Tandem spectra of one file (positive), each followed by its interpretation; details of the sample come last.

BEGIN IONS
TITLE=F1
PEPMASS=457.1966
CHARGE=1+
72.0810 7 C4H10N+
89.1073 8 C4H13N2+
145.0283 29 C9H5O2+
177.0545 100 C10H9O3+
178.0579 6
193.0493 4 C10H9O4+
217.0472 7
232.0704 96
233.0752 10
265.1541 17 C14H21N2O3+
281.1490 24 C14H21N2O4+
END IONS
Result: Likely formula C24H28N2O7 ([M+H]+, ion C24H29N2O7+). A better scan would help confirm this. Confidence 0.92. RT = 3.5 min

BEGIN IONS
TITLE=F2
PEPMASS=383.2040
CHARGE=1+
81.0701 2 C6H9+
99.0804 6 C6H11O+
115.0753 1 C6H11O2+
127.0749 1 C7H11O2+
167.0706 1 C9H11O3+
177.0547 2 C10H9O3+
207.0655 2 C11H11O4+
273.1830 2 C16H26NaO2+
291.1001 1
291.1926 2 C16H28NaO3+ loss of C2H4O4
295.1987 1
365.1924 4 C18H30NaO6+ loss of H2O
368.1270 1
383.2031 100 precursor
END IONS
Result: Tentative composition C18H32NaO7+. Confidence 0.53. RT = 3.5 min

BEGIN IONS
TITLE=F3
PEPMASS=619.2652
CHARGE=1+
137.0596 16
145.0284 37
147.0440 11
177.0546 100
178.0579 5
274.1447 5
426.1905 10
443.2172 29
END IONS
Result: Candidate ion formulas, none certain: C34H39N2O9+ (score 0.10, explains 100%). RT = 3.6 min

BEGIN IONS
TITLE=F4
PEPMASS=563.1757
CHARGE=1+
145.0287 7 C9H5O2+
177.0545 29 C10H9O3+
239.0708 6 C15H11O3+
271.0960 100 C16H15O4+
272.1010 6
299.0904 21 C17H15O5+
337.0708 8 C19H13O6+
379.0816 6
387.1922 5
405.0966 5
END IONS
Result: Tentative composition C27H31O13+. Confidence 0.85. RT = 3.4 min

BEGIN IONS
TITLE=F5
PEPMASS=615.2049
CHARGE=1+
88.0588 4
107.0104 6
137.0591 5 C8H9O2+
145.0284 7 C9H5O2+
147.0446 4 C9H7O2+
151.0385 15 C8H7O3+
177.0545 32 C10H9O3+
199.0361 6
202.0598 7
216.0390 17
361.0891 19
403.8203 4
615.2034 100 precursor
END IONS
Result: Tentative composition C31H35O13+. This ion alone may not settle the call. Confidence 0.69. RT = 3.4 min

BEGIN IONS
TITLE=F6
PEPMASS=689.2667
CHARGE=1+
177.0539 24 C10H9O3+
294.0852 13
313.1142 28
325.1040 5
331.0812 100 C17H15O7+
332.0843 10
527.1554 11 C27H27O11+
615.2325 19
END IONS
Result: Tentative composition C35H42N2NaO11+. This ion alone may not settle the call. Confidence 0.58. RT = 3.5 min

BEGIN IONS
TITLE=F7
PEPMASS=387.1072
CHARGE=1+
55.0183 20 C3H3O+
137.0597 79 C8H9O2+
151.0390 90 C8H7O3+
191.0702 29 C11H11O3+
201.0548 27 C12H9O3+
203.0700 27 C12H11O3+
205.0488 15 C11H9O4+
219.0647 21 C12H11O4+
233.0598 22 C16H9O2+
237.0910 18 C16H13O2+
265.0857 40 C17H13O3+
297.1117 37 C18H17O4+ loss of C2H2O4
307.0958 100 C19H15O4+ loss of CH4O4
325.1067 42 C19H17O5+ loss of CH2O3
END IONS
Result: [M+H]+ of C20H18O8; a weak lead is Dehydrodiferulic dilactone, COc1cc(C2OC(=O)C3C(c4ccc(O)c(OC)c4)OC(=O)C23)ccc1O or something close to it. Confidence 0.51. RT = 3.5 min.
Chance of each structure for C20H18O8 [M+H]+: Dehydrodiferulic dilactone, COc1cc(C2OC(=O)C3C(c4ccc(O)c(OC)c4)OC(=O)C23)ccc1O: 0.11 | DCA-CC, COc1cc(C2Oc3c(OC)cc(C=CC(=O)O)cc3C2C(=O)O)ccc1O: 0.08 | COc1cc(C=C2C(=O)OC(c3ccc(O)c(OC)c3)C2C(=O)O)ccc1O: 0.04 | not listed: 0.77

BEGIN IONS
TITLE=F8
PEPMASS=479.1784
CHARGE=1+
287.1362 40 C14H20N2NaO3+
288.1402 2
313.1152 4 C15H18N2NaO4+
316.0894 2
479.1788 100 precursor
END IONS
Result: Likely formula C24H28N2O7 ([M+Na]+, ion C24H28N2NaO7+). Class: Cinnamic acids and derivatives. Confidence 0.89. RT = 3.5 min

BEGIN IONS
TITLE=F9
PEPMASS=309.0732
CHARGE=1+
59.0495 14 C3H7O+
69.0337 11 C4H5O+
81.0337 5 C5H5O+
81.0701 8 C6H9+
85.0285 5 C4H5O2+
97.0283 8 C5H5O2+
119.0492 5 C8H7O+
145.0283 25 C9H5O2+
147.0440 100 C9H7O2+
177.0545 97 C10H9O3+
277.0850 9
281.1136 4
291.1951 4
309.0736 58 precursor
END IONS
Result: Tentative composition C16H14NaO5+. This ion alone may not settle the call. Confidence 0.90. RT = 3.4 min

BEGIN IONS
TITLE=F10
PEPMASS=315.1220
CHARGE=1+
151.0388 21 C8H7O3+
152.0421 5
161.0597 48 C10H9O2+
177.0533 4
191.0703 5 C11H11O3+
195.0798 5 C14H11O+
223.0756 16 C15H11O2+ loss of C3H8O3
251.0700 13 C16H11O3+ loss of C2H8O2
255.1013 18 C16H15O3+ loss of C2H4O2
283.0961 100 C17H15O4+ loss of CH4O
284.1017 14
297.0746 16
315.1215 29 precursor
END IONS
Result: Tentative composition C18H19O5+. A better scan would help confirm this. Confidence 0.87. RT = 3.4 min

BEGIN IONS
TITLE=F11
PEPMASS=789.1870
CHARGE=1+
97.0284 24 C5H5O2+
151.0389 16 C8H7O3+
331.0809 100 C17H15O7+
332.0841 8
END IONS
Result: Likely formula C36H36O20 ([M+H]+, ion C36H37O20+). Confidence 0.76. RT = 3.5 min

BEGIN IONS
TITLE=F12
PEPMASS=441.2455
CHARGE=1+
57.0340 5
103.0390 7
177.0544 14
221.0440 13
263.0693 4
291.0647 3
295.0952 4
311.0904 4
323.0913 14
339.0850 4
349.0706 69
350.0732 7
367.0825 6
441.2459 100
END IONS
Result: Tentative composition C21H38NaO8+. A better scan would help confirm this. RT = 3.4 min

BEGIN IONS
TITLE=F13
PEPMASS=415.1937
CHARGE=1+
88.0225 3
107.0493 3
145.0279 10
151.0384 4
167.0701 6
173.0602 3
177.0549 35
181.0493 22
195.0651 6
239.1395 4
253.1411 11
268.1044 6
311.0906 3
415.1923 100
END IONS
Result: Losses from the precursor: C6H10O5 to 253.1411. By mass alone: 107.0493 C7H7O+. RT = 3.5 min

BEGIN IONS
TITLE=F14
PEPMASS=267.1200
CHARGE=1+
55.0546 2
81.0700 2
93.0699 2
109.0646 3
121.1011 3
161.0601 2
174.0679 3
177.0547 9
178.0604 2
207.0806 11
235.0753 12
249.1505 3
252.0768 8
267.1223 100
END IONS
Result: By mass alone: 121.1011 C9H13+, 109.0646 C7H9O+, 93.0699 C7H9+, 81.0700 C6H9+, 55.0546 C4H7+. RT = 3.5 min

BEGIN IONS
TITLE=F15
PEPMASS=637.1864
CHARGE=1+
145.0259 54 C7H6NaO2+
205.0471 100 C9H10NaO4+
206.0517 7
515.1527 6
637.1906 11 precursor
END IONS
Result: Likely formula C31H34O13 ([M+Na]+, ion C31H34NaO13+). Confidence 0.80. RT = 3.4 min

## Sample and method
Source given for the study: C57BL/6N
Acquired on: Q Exactive
Time: necropsy
Method: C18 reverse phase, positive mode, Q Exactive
Extract: methanol-water (1:1)
Latitude and longitude as deposited: 42.06 N, 87.67 W
Material: rodent bedding
Title: ONR Primary - Stool
